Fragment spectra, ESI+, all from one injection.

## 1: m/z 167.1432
strong (>30%): 97.065 [C6H9O+ (loss of C5H10)] 84.960 81.070 [C6H9+ (loss of C5H10O)] 71.050 [C4H7O+ (loss of C7H12)] 67.055 [C5H7+]
medium (5-30%): 167.143 [C11H19O+ (precursor)] 143.997 140.951 126.972 125.986 125.965 120.981 118.944 109.102 [C8H13+ (loss of C3H6O)] 107.086 [C8H11+ (loss of C3H8O)] 102.971 102.949 93.071 [C7H9+ (loss of C4H10O)] 85.065 [C5H9O+ (loss of C6H10)] 83.086 [C6H11+ (loss of C5H8O)] 83.050 [C5H7O+ (loss of C6H12)] 79.055 [C6H7+ (loss of C5H12O)] 69.071 [C5H9+ (loss of C6H10O)] 67.936 57.071 [C4H9+] 55.055 [C4H7+] 55.019 [C3H3O+]
weak (<5%): 121.101 [C9H13+ (loss of C2H6O)]
Which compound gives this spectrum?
C11H19O+; most likely C11H18O as [M+H]+. No structure assigned. Estimated probability 0.75. Retention 641 s.
Candidates for C11H18O [M+H]+, with the chance of each: undeca-3,5-dien-2-one, CCCCCC=CC=CC(C)=O: 13%; undeca-1,3,5-trien-1-ol, CCCCCC=CC=CC=CO: 7%; something else: 80%

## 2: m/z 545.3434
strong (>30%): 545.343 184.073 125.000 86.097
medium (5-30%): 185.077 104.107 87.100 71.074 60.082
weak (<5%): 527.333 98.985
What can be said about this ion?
Composition C28H51NO7P+; not identified further. Likely class: Glycerophospholipids. What was isolated is the M+1 isotope of that ion. Estimated probability 0.96. Retention 592 s.

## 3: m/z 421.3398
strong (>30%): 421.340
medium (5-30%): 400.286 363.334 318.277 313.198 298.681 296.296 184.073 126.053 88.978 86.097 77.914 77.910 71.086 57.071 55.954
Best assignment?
Tentative composition C23H46N2NaO3+. Retention 630 s.

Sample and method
Organism or sample type: Mus musculus domesticus
Acquired on: Q Exactive
Sample metadata: material: serum
Project: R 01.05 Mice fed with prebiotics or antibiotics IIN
Keywords: Mice serum, antibiotics, prebiotics
Repository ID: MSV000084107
